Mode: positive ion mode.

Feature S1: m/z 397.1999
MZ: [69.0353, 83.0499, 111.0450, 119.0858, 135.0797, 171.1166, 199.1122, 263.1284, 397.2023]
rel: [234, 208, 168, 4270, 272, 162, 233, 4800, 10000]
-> Ion formula C24H29O5+; adduct and structure open. (p = 0.94). It comes off at 1.1 min.
Ranked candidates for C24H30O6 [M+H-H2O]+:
  0.21 Dimethyldibenzylidene sorbitol, Cc1ccc(C2OC3COC(c4ccc(C)c(C)c4)OC3C(C(O)CO)O2)cc1C
  0.04 Cc1ccc(C)c(C2OC3COC(c4cc(C)ccc4C)OC3C(C(O)CO)O2)c1
  0.75 none of these
Assigned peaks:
  m/z 83.0499 C5H7O+
  m/z 119.0858 C9H11+
  m/z 135.0797 C9H11O+
  m/z 199.1122 C14H15O+ loss of C10H14O4
  m/z 263.1284 C15H19O4+ loss of C9H10O
  m/z 397.2023 C24H29O5+ (precursor)

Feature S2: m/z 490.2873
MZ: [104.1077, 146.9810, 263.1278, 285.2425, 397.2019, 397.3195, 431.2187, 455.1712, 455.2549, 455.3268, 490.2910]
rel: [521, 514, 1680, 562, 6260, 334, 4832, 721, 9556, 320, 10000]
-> Ion formula probably C22H46NNaO7P+. A better scan would help confirm this. (p = 0.60). It comes off at 1.1 min.
Assigned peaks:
  m/z 104.1077 C5H14NO+
  m/z 146.9810 C2H5NaO4P+
  m/z 263.1278 C15H19O4+
  m/z 285.2425 C17H33O3+
  m/z 431.2187 C19H37NaO7P+ loss of C3H9N
  m/z 490.2910 C22H46NNaO7P+ (precursor)

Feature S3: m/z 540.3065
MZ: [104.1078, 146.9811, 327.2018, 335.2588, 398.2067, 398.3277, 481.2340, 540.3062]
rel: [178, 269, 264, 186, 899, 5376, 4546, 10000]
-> Tentatively the lipid LPC 18:3 (C26H48NO7P, [M+Na]+). This ion alone may not settle the call. (p = 0.52). It comes off at 1.1 min.
Assigned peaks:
  m/z 146.9811 C2H5NaO4P+
  m/z 398.2067 C18H34NNaO5P+ loss of C8H14O2
  m/z 398.3277 C23H44NO4+ loss of C3H4NaO3P
  m/z 481.2340 C23H39NaO7P+ loss of C3H9N
  m/z 540.3062 C26H48NNaO7P+ (precursor)

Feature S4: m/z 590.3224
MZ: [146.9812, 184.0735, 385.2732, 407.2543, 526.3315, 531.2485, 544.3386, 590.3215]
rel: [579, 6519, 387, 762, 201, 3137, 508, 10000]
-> Ion formula probably C30H50NNaO7P+. Class: Glycerophospholipids. (p = 0.81). It comes off at 1.1 min.
Assigned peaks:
  m/z 146.9812 C2H5NaO4P+
  m/z 531.2485 C27H41NaO7P+ loss of C3H9N
  m/z 590.3215 C30H50NNaO7P+ (precursor)

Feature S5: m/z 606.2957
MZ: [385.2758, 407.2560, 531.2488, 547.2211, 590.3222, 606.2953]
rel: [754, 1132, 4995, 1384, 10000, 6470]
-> Ion formula probably C30H50KNO7P+. This ion alone may not settle the call. It comes off at 1.1 min.

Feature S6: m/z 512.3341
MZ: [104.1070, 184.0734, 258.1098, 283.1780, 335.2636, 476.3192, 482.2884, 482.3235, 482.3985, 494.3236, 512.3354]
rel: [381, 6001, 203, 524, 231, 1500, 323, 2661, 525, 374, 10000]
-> Tentatively the lipid LPC 16:0;O (C24H50NO8P, [M+H]+). (p = 0.78). It comes off at 1.2 min.
Assigned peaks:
  m/z 104.1070 C5H14NO+
  m/z 184.0734 C5H15NO4P+
  m/z 482.2884 C22H45NO8P+ loss of C2H6
  m/z 482.3235 C23H49NO7P+ loss of CH2O
  m/z 494.3236 C24H49NO7P+ loss of H2O
  m/z 512.3354 C24H51NO8P+ (precursor)

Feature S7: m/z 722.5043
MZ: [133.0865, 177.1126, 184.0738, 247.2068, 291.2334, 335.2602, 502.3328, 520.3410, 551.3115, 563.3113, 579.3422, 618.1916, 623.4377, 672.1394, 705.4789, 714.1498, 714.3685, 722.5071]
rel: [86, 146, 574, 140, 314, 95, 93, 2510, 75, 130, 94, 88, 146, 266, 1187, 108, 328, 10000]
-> Ion formula probably C37H72NO12+. A better scan would help confirm this. It comes off at 1.2 min.

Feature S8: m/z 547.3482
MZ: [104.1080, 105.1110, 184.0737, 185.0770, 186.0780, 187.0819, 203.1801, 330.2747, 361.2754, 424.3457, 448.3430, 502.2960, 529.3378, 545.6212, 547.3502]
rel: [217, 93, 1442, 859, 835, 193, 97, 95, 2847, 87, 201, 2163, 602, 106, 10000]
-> Losses from the precursor: H2O to 529.3378. Small ions: 104.1080 C5H14NO+. Ranked ion formulas (unconfirmed): C27H52N2O7P+ 0.33. It comes off at 1.3 min.

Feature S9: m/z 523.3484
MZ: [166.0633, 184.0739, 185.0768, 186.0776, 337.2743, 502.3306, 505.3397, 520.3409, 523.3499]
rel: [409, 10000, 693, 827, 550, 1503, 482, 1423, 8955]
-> Tentatively the lipid LPC 17:2 (C25H48NO7P, [M+NH4]+). (p = 0.65). It comes off at 1.3 min.
Assigned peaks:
  m/z 166.0633 C5H13NO3P+
  m/z 184.0739 C5H15NO4P+
  m/z 337.2743 C21H37O3+ loss of C4H15N2O4P
  m/z 505.3397 C25H50N2O6P+ loss of H2O
  m/z 523.3499 C25H52N2O7P+ (precursor)

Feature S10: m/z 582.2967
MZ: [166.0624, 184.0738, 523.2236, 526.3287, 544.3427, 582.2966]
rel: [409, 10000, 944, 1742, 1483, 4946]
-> Likely the lipid LPC 20:4 (C28H50NO7P, [M+K]+). This ion alone may not settle the call. (p = 0.76). It comes off at 1.3 min.
Assigned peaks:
  m/z 523.2236 C25H41KO7P+ loss of C3H9N
  m/z 526.3287 C28H49NO6P+ loss of HKO
  m/z 582.2966 C28H50KNO7P+ (precursor)

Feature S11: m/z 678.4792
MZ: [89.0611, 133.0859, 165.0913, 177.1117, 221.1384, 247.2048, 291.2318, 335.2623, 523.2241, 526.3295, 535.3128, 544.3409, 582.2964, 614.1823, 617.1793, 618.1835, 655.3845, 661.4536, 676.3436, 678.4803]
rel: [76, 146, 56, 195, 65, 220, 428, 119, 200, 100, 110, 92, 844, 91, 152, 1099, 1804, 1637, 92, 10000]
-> Ion formula probably C35H68NO11+. This spectrum alone may not be enough to confirm it. It comes off at 1.3 min.

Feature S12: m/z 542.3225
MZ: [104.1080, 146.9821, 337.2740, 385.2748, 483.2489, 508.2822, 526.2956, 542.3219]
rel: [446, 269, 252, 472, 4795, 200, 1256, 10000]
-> Ion formula probably C26H50NNaO7P+. Class: Glycerophospholipids. (p = 0.66). It comes off at 1.3 min.
Assigned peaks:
  m/z 104.1080 C5H14NO+
  m/z 146.9821 C2H5NaO4P+
  m/z 385.2748 C25H37O3+ loss of CH13NNaO4P
  m/z 483.2489 C23H41NaO7P+ loss of C3H9N
  m/z 542.3219 C26H50NNaO7P+ (precursor)

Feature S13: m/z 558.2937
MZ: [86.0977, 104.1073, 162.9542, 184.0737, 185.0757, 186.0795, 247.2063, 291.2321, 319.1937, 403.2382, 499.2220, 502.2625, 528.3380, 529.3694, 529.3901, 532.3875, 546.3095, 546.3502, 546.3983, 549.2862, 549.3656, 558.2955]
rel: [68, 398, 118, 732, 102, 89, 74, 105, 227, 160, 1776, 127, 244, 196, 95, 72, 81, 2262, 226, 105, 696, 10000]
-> Losses from the precursor: C3H9N to 499.2220. Small ions: 104.1073 C5H14NO+. It comes off at 1.4 min.

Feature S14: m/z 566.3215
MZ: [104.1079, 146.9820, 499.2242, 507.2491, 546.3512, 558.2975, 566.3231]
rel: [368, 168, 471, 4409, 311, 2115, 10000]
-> C28H50NNaO7P+; most likely C28H50NO7P as [M+Na]+. No structure assigned. Class: Glycerophospholipids. (p = 0.98). It comes off at 1.4 min.
Assigned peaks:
  m/z 104.1079 C5H14NO+
  m/z 507.2491 C25H41NaO7P+ loss of C3H9N
  m/z 566.3231 C28H50NNaO7P+ (precursor)

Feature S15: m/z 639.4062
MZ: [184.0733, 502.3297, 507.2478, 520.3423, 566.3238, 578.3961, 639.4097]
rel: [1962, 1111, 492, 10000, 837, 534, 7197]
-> Tentatively Nonoxynol-9, CCCCCCCCCc1ccc(OCCOCCOCCOCCOCCOCCOCCOCCOCCO)cc1 or a related isomer (C33H60O10, [M+Na]+). This ion alone may not settle the call. (p = 0.60). It comes off at 1.4 min.
Assigned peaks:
  m/z 184.0733 C9H12O4+•
  m/z 520.3423 C30H48O7+•
  m/z 639.4097 C33H60NaO10+ (precursor)

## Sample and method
Species: Mus musculus
Method: QTOF positive mode
Time: 10.1 months of age
Treatment: Mediterranean diet (maternal)
Material: plasma
Dataset: Metabolomics Workbench ST000779 - GNPS - Lipidomics pilot project for mice exposure to bisphenol A and high fat diets
Tags: Metabolomics Workbench, ST000779, MS analysis
